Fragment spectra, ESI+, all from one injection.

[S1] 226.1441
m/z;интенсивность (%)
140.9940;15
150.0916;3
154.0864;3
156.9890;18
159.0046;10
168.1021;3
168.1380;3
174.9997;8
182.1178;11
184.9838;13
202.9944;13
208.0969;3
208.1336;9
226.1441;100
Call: Best ion formula, uncertain: C12H20NO3+. Retention 0.9 min.

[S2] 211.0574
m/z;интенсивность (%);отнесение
93.0699;9;C7H9+
95.0492;12;C6H7O+
109.0649;13;C7H9O+
121.0648;8;
123.0443;15;C7H7O2+ loss of CH5NaO3
137.0596;25;C8H9O2+ loss of H3NaO3
151.0395;17;C8H7O3+ loss of H5NaO2
151.0758;9;
165.0547;37;
165.0911;8;
165.1020;12;
193.0482;18;C8H10NaO4+ loss of H2O
193.1432;15;
211.0584;100;C8H12NaO5+ precursor
Call: The ion is C8H12NaO5+. This ion alone may not settle the call. Retention 1.3 min.

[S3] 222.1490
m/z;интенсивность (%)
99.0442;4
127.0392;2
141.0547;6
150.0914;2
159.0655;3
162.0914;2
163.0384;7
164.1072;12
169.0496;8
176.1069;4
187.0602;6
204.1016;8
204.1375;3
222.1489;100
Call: Best ion formula, uncertain: C13H20NO2+. Retention 1.3 min.

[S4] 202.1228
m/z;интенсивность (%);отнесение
88.0759;16;C4H10NO+
96.0445;2;C5H6NO+
97.0078;3;
107.0493;3;C7H7O+ loss of C6H9N
112.0759;2;C6H10NO+ loss of C7H6
126.0914;2;C7H12NO+ loss of C6H4
130.0082;2;
130.0652;2;C9H8N+ loss of C4H8O
144.0810;24;C10H10N+ loss of C3H6O
148.0187;4;
165.0447;2;
179.0604;2;
184.1324;2;
202.1230;100;C13H16NO+ precursor
Call: Best ion formula, uncertain: C13H16NO+. Retention 0.8 min.

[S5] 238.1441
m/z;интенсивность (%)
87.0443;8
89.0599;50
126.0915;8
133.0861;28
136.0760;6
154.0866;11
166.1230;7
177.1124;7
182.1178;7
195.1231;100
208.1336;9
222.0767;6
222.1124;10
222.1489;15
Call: The ion is C13H20NO3+. This scan alone may not settle the call. Retention 1.0 min.

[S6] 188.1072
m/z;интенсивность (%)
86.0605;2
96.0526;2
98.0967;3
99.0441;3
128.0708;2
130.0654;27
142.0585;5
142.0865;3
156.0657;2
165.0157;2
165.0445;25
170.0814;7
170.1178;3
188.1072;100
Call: Best ion formula, uncertain: C12H14NO+. Retention 1.0 min.

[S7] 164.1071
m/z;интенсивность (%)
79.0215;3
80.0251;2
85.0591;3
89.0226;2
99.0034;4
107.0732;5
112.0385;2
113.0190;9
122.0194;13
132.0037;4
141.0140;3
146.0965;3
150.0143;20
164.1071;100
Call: Best ion formula, uncertain: C10H14NO+. Retention 0.7 min.

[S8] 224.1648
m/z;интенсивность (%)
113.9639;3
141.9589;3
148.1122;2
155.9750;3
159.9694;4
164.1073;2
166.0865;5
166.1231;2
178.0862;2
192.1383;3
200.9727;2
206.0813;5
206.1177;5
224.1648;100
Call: Best ion formula, uncertain: C13H22NO2+. This ion alone may not settle the call. Retention 1.0 min.

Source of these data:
Source given for the study: environmental samples
Acquired on: Q Exactive
This injection: material: aerosol filter extract
Dataset: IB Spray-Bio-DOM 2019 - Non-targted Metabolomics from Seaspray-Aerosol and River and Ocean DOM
